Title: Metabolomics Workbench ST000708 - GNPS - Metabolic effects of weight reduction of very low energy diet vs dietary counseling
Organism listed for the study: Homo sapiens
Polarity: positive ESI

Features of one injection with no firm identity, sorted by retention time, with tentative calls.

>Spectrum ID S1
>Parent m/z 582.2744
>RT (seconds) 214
215.138[3];
223.054[4];
279.115[14];
453.125[16] (C21H27O7P2+ loss of C8H19N);
509.186[23] (C25H35O7P2+ loss of C4H11N);
547.145[5];
547.177[3];
565.248[100] (C29H43O7P2+ loss of NH3);
582.278[21] (C29H46NO7P2+ precursor)
Annotation: Tentative composition C29H46NO7P2+. (p = 0.59)

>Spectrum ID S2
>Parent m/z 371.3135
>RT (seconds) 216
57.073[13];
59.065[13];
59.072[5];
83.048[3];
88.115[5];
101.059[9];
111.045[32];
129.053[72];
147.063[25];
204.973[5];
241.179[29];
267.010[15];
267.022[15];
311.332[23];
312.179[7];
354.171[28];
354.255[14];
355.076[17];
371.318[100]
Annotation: Ion formula C22H43O4+; adduct and structure open. A better scan would help confirm this.

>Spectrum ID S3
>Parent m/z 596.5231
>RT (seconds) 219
173.127[3];
279.232[3];
515.477[9];
525.463[15];
536.305[7];
543.476[40] (C36H63O3+ loss of 2 H2O + NH3);
561.487[100] (C36H65O4+ loss of H2O + NH3);
578.469[4];
578.493[3];
579.497[39] (C36H67O5+ loss of NH3)
Annotation: Tentative composition C36H70NO5+. (p = 0.76)

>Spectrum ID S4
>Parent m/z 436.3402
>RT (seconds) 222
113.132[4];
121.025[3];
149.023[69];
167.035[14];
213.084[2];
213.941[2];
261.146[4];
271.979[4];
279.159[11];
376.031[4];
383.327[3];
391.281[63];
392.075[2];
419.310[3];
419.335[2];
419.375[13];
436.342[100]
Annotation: Mass differences fit C2H7N to 391.281. Low-mass fragments fit 113.132 C8H17+.

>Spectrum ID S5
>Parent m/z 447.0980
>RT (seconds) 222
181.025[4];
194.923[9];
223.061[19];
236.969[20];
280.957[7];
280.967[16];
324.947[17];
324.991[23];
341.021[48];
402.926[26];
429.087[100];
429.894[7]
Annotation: Likely siloxane background ion. (p = 0.95)

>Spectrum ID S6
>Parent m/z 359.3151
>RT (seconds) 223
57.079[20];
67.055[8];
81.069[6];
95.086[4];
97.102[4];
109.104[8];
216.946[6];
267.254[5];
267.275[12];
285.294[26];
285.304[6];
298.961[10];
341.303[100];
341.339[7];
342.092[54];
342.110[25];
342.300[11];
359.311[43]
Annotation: Tentative composition C21H43O4+.

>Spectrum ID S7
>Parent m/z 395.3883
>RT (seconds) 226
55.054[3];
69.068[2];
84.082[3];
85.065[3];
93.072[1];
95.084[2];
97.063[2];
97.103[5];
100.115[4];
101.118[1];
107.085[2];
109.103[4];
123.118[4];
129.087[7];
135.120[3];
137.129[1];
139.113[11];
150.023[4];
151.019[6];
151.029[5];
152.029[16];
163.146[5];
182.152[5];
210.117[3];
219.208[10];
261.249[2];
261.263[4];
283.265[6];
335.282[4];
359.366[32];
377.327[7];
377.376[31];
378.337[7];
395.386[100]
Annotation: Mass differences fit 2 H2O to 359.366. Low-mass fragments fit 123.118 C9H15+, 84.082 C5H10N+, 55.054 C4H7+.

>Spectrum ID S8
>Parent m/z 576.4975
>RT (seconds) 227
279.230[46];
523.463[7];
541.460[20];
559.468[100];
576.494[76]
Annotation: Tentative formulas, best first: C34H67NNaO4+ (score 0.15, explains 85%). Mass differences fit H2O + NH3 to 541.460.

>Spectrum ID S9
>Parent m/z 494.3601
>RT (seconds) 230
100.114[1];
102.127[4] (C6H16N+);
103.130[3];
117.009[2];
322.346[25] (C22H44N+ loss of C3H9O6P);
322.378[1];
327.962[1];
340.356[12] (C22H46NO+ loss of C3H7O5P);
365.177[2];
374.272[6];
393.291[2];
420.320[3];
420.335[1];
434.292[15];
459.403[1];
464.172[3];
464.201[2];
476.331[4];
476.353[8] (C25H51NO5P+ loss of H2O);
477.297[1];
492.773[1];
494.361[100] (C25H53NO6P+ precursor)
Annotation: Probably LPE O-20:1, C25H52NO6P, as [M+H]+. A better scan would help confirm this. (p = 0.71)

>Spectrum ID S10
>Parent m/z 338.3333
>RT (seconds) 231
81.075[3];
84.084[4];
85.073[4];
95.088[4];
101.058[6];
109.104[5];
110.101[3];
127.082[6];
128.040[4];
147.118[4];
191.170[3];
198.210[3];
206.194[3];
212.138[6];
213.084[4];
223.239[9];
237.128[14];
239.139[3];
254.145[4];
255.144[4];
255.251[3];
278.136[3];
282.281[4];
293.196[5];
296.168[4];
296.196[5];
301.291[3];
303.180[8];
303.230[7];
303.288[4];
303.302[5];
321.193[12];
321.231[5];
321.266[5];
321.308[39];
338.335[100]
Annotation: Mass differences fit NH3 to 321.308.

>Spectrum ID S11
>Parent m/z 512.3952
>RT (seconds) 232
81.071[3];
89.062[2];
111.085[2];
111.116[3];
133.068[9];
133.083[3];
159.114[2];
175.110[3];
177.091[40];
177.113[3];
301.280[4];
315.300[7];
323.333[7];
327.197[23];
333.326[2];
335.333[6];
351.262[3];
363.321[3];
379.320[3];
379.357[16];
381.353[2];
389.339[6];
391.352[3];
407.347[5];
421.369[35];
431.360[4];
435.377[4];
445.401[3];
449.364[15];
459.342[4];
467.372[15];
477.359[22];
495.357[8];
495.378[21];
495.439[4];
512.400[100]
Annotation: Mass differences fit H2O + NH3 to 477.359, CH3NO to 467.372. Low-mass fragments fit 111.116 C8H15+, 81.071 C6H9+.

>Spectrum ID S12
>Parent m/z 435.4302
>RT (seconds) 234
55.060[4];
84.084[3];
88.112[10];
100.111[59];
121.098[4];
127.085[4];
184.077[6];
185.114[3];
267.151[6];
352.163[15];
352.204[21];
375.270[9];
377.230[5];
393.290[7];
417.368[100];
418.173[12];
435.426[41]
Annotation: Tentative composition C28H55N2O+. A better scan would help confirm this.

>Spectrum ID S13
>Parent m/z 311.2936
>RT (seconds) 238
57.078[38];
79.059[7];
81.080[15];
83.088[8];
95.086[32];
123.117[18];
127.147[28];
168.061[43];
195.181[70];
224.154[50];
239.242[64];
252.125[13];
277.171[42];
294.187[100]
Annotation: Low-mass fragments fit 127.147 C9H19+, 123.117 C9H15+, 95.086 C7H11+.

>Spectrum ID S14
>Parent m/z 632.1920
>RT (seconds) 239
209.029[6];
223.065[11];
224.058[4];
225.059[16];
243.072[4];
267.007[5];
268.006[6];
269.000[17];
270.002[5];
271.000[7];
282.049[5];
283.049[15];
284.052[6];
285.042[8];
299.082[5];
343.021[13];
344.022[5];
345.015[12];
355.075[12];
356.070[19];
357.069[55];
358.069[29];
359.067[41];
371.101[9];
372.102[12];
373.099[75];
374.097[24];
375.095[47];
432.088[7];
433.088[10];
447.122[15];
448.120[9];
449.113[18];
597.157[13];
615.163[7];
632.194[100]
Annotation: Tentative formulas, best first: C25H34N3O16+ (score 0.08, explains 100%). Mass differences fit H2O + NH3 to 597.157.

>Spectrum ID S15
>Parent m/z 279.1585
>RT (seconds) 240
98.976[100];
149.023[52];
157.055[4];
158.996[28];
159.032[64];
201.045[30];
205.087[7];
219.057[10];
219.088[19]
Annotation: Probably not a sample metabolite as such: calcium adduct ion, CaC10H27N2O4+. (p = 0.73)
